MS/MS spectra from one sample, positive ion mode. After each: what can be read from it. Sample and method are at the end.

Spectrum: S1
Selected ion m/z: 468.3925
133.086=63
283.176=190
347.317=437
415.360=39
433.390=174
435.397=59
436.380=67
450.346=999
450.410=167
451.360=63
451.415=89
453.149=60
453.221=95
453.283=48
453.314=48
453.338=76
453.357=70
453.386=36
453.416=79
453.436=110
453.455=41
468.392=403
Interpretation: Ion formula probably C24H54NO7+. This spectrum alone may not be enough to confirm it. Some main peaks are unassigned, so the spectrum may be mixed. It comes off at 3.7 min.

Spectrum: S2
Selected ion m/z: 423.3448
256.269=13
267.268=62 C18H35O+ loss of C6H13NaO3
267.286=15
285.282=25
298.312=182
312.325=42
341.305=304 C21H41O3+ loss of C3H7NaO
342.095=11
359.312=172
359.352=10
359.373=16
376.332=16
376.356=22
381.219=18
381.296=999 C21H42NaO4+ loss of C3H6
423.342=117 precursor
Interpretation: Likely formula C24H48O4 ([M+Na]+, ion C24H48NaO4+). This ion alone may not settle the call. (p = 0.82). It comes off at 3.7 min.

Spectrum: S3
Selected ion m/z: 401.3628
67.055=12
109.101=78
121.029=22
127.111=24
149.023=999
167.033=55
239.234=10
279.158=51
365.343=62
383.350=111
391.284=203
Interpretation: Ion formula probably C24H49O4+. A better scan would help confirm this. It comes off at 3.6 min.

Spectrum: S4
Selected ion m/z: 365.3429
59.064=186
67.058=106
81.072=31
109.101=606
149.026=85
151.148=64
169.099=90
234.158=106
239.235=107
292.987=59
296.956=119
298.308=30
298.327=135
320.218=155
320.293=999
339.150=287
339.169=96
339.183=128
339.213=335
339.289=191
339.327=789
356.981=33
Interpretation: By mass alone: 151.148 C11H19+, 109.101 C8H13+. It comes off at 3.6 min.

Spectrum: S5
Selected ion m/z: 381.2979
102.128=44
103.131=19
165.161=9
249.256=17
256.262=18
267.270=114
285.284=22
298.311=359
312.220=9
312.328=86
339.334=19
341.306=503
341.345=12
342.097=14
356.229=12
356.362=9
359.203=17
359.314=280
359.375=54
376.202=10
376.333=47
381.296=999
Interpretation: Ion formula C21H42NaO4+; adduct and structure open. This ion alone may not settle the call. It comes off at 3.7 min.

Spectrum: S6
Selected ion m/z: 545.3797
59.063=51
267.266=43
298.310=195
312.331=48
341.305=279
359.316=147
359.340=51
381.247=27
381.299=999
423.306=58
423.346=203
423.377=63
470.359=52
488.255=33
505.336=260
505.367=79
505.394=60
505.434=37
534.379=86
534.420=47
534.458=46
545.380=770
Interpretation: Tentative formulas, best first: C28H53N2O8+ (54% of fragment height). It comes off at 3.7 min.

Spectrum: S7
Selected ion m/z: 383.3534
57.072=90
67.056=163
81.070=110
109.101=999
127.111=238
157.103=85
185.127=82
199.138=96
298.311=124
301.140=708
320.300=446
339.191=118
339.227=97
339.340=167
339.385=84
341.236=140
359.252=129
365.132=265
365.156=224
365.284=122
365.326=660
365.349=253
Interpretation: Ion formula probably C24H47O3+. It comes off at 3.6 min.

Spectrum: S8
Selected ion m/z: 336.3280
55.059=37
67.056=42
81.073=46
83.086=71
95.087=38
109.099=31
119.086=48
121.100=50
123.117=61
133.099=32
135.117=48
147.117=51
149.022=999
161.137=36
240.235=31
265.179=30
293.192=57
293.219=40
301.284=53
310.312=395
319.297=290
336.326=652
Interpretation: Ion formula C22H42NO+; adduct and structure open. A better scan would help confirm this. It comes off at 3.8 min.

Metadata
Run type: pooled QC
Title: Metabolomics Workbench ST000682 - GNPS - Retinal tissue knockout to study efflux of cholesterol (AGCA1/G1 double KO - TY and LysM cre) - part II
